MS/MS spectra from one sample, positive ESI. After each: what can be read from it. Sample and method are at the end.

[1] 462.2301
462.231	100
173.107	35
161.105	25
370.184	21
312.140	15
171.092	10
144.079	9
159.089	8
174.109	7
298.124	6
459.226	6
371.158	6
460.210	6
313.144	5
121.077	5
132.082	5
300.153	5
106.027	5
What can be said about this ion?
No confident formula. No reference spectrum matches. Eluted at 146 s.

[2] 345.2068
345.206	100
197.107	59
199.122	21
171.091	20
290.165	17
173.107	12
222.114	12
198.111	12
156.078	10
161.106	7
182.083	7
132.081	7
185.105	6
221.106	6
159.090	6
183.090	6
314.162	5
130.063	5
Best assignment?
Likely calcium adduct ion: CaC18H31N3O+. (p = 0.51). Eluted at 148 s.

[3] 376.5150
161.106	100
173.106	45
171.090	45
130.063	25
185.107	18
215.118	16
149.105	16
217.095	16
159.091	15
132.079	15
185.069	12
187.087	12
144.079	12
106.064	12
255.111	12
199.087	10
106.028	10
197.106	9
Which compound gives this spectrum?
By mass alone: 106.064 C7H8N+. No confident formula. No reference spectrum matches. Eluted at 149 s.

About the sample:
Sample origin: Mus musculus
Mass spectrometer: maXis
Study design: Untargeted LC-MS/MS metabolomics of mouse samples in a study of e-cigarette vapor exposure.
Extract: methanol
Method: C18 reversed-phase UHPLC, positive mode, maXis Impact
Study: SEED - - E-cig
Keywords: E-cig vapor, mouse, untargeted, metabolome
